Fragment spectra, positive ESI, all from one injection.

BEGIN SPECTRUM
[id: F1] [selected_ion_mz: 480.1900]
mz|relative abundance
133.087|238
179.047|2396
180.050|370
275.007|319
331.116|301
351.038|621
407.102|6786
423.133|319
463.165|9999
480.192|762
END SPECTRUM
Candidate ion formulas, none certain: C23H31ClN3O6+ (90% of fragment height); C24H31KN3O5+ (90% of fragment height). RT 4.5 min.

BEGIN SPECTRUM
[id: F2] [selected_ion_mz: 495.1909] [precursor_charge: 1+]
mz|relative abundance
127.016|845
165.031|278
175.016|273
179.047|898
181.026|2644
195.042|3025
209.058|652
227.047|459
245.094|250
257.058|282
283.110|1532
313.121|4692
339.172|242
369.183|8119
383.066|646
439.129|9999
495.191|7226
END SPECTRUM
Neutral losses: C4H8 to 439.129. Candidate ion formulas, none certain: C21H37O9P2+ (100% of fragment height). If right, neutral C21H36O9P2, [M+H]+. Assuming C21H37O9P2+: main product ions: 439.129 C17H29O9P2+, 383.066 C13H21O9P2+, 369.183 C19H30O5P+, 313.121 C15H22O5P+, 283.110 C14H20O4P+, 227.047 C10H12O4P+, 209.058 C7H14O5P+, 195.042 C6H12O5P+, 181.026 C5H10O5P+, 179.047 C6H12O4P+, 127.016 C2H8O4P+. RT 4.5 min.

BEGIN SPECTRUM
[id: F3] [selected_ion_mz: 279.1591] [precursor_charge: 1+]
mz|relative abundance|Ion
109.101|228|
137.096|592|C9H13O+
149.024|9999|C8H5O3+
223.076|465|
251.073|270|
261.222|381|
279.155|984|
END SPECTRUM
[M+H]+ of C16H22O4; a weak lead is Dibutyl phthalate, CCCCOC(=O)c1ccccc1C(=O)OCCCC or something close to it. (p = 0.51). RT 4.7 min.
Chance of each structure for C16H22O4 [M+H]+: Dibutyl phthalate, CCCCOC(=O)c1ccccc1C(=O)OCCCC, p=51%; Diisobutyl phthalate, CC(C)COC(=O)c1ccccc1C(=O)OCC(C)C, p=7%; MEHP, CCCCC(CC)COC(=O)c1ccccc1C(=O)O, p=5%; not listed, p=37%

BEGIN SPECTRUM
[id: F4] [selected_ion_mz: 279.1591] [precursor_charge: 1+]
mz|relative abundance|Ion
95.085|265|
109.101|300|
123.080|248|
137.096|215|
149.023|9999|C8H5O3+
162.041|615|
163.113|229|
221.117|273|
223.074|271|
243.139|262|
261.149|239|
261.185|372|
END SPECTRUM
[M+H]+ of C16H22O4; a weak lead is Dibutyl phthalate, CCCCOC(=O)c1ccccc1C(=O)OCCCC or something close to it. Class: Benzene and substituted derivatives. (p = 0.51). RT 4.6 min.
Chance of each structure for C16H22O4 [M+H]+: Dibutyl phthalate, CCCCOC(=O)c1ccccc1C(=O)OCCCC, p=51%; Diisobutyl phthalate, CC(C)COC(=O)c1ccccc1C(=O)OCC(C)C, p=7%; MEHP, CCCCC(CC)COC(=O)c1ccccc1C(=O)O, p=5%; not listed, p=37%

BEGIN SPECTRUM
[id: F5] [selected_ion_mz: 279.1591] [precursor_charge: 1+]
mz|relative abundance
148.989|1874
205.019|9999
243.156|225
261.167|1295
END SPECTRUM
Composition C16H23O4+; not identified further. This scan alone may not settle the call. Some main peaks are unassigned, so the spectrum may be mixed. RT 4.4 min.

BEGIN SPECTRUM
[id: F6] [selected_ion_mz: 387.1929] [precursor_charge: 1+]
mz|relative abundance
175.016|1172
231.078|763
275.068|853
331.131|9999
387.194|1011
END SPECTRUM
Neutral losses: C4H8 to 331.131. Candidate ion formulas, none certain: C19H32O6P+ (100% of fragment height). Assuming C19H32O6P+: fragments: 331.131 C15H24O6P+, 275.068 C11H16O6P+, 231.078 C10H16O4P+, 175.016 C6H8O4P+. RT 4.6 min.

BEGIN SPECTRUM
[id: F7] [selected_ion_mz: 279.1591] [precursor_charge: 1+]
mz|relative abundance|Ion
95.086|304|
109.101|354|
123.117|213|
135.118|224|
137.096|228|
149.024|9999|C8H5O3+
151.112|245|
162.041|356|
177.055|206|
191.071|406|C11H11O3+ (loss of C5H12O)
209.098|257|
261.149|422|C16H21O3+ (loss of H2O)
279.155|1438|
END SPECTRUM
Likely formula C16H22O4 ([M+H]+, ion C16H23O4+). (p = 0.95). RT 4.4 min.
Chance of each structure for C16H22O4 [M+H]+: Dibutyl phthalate, CCCCOC(=O)c1ccccc1C(=O)OCCCC, p=30%; Diisobutyl phthalate, CC(C)COC(=O)c1ccccc1C(=O)OCC(C)C, p=7%; MEHP, CCCCC(CC)COC(=O)c1ccccc1C(=O)O, p=5%; not listed, p=58%

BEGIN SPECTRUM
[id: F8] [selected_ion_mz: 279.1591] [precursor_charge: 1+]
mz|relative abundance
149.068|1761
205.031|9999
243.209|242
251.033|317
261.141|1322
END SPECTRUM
Ion formula probably C16H23O4+. Some main peaks are unassigned, so the spectrum may be mixed. RT 4.8 min.

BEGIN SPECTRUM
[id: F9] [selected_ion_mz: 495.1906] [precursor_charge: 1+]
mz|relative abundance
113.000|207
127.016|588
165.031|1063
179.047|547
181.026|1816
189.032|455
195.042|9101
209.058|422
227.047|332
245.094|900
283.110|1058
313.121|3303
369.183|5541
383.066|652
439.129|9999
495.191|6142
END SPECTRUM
Neutral losses: C4H8 to 439.129. Candidate ion formulas, none certain: C21H37O9P2+ (100% of fragment height). If right, neutral C21H36O9P2, [M+H]+. Assuming C21H37O9P2+: peaks explained: 439.129 C17H29O9P2+, 383.066 C13H21O9P2+, 369.183 C19H30O5P+, 313.121 C15H22O5P+, 283.110 C14H20O4P+, 245.094 C11H18O4P+, 209.058 C7H14O5P+, 195.042 C6H12O5P+, 189.032 C7H10O4P+, 181.026 C5H10O5P+, 179.047 C6H12O4P+, 165.031 C5H10O4P+, 127.016 C2H8O4P+. RT 4.6 min.

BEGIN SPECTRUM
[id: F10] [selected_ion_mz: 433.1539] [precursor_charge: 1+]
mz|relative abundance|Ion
117.010|2479|
147.021|1349|C5H8O3P+
165.031|301|C5H10O4P+
175.016|324|C6H8O4P+
231.078|158|
241.063|180|
244.998|221|
321.029|2364|C11H15O7P2+
347.081|575|C14H21O6P2+ (loss of C5H10O)
377.092|5795|C15H23O7P2+ (loss of C4H8)
433.154|9999|C19H31O7P2+ precursor
END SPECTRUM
Ion formula probably C19H31O7P2+. (p = 0.54). RT 4.4 min.
Chance of each structure for C19H30O7P2 [M+H]+: CC(C)(C)c1ccc(OP2(=O)OCC3(COP(=O)(O)C3)CO2)c(C(C)(C)C)c1 (in silico), p=16%; not listed, p=84%

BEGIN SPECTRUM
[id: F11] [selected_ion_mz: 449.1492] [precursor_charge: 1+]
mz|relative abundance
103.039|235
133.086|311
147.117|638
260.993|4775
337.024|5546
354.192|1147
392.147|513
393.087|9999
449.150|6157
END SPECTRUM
Neutral losses: C4H8 to 393.087. Fragments with one fitting formula: 147.117 C11H15+. RT 4.7 min.

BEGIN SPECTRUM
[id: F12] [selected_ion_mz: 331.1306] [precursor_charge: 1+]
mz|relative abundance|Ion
101.060|531|C5H9O2+
175.016|6391|C6H8O4P+
181.026|177|
186.059|169|
227.048|554|C10H12O4P+
231.079|1887|C10H16O4P+
275.069|1758|C11H16O6P+ (loss of C4H8)
331.131|9999|C15H24O6P+ precursor
END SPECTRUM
Ion formula probably C15H24O6P+. (p = 0.50). RT 4.7 min.
Chance of each structure for C15H23O6P [M+H]+: CCCCOP(=O)(OCC1(CO)COC1)Oc1ccccc1 (in silico), p=15%; not listed, p=85%

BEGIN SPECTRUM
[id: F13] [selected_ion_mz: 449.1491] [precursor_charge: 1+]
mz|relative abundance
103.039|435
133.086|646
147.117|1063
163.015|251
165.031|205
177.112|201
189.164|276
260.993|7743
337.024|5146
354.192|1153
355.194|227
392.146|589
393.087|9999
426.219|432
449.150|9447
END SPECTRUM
Neutral losses: C4H8 to 393.087. Fragments with one fitting formula: 147.117 C11H15+, 133.086 C6H13O3+. RT 4.6 min.

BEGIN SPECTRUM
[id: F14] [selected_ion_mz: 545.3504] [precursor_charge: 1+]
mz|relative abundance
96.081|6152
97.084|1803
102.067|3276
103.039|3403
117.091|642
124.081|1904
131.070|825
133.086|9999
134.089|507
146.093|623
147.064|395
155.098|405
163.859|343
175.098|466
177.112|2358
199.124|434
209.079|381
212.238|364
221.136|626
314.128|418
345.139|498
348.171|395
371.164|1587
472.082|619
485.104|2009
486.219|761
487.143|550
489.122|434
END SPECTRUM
Ion formula probably C31H50N2O4P+. This ion alone may not settle the call. RT 4.9 min.

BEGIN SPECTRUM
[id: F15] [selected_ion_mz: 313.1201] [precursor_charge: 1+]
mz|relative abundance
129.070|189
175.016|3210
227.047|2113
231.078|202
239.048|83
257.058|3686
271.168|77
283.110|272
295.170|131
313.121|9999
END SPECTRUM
Neutral losses: C4H8 to 257.058. Candidate ion formulas, none certain: C15H22O5P+ (77% of fragment height); C20H18NaO2+ (77% of fragment height); C16H22ClO4+ (77% of fragment height). If right, neutral C15H21O5P, [M+H]+. Assuming C15H22O5P+: main product ions: 283.110 C14H20O4P+, 257.058 C11H14O5P+, 231.078 C10H16O4P+, 227.047 C10H12O4P+, 175.016 C6H8O4P+, 129.070 C10H9+. RT 4.8 min.

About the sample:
Organism: Homo sapiens
Instrument: LTQ Velos ETD
Study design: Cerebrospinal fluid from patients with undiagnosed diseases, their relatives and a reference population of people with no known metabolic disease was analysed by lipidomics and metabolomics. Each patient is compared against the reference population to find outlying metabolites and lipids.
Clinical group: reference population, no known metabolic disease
Material: cerebrospinal fluid
Method: LC-MS/MS lipidomics, positive mode
Study: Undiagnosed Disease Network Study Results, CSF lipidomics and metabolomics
Tags: metabolomics, lipidomics, rare disease, cerebrospinal fluid, undiagnosed diseases
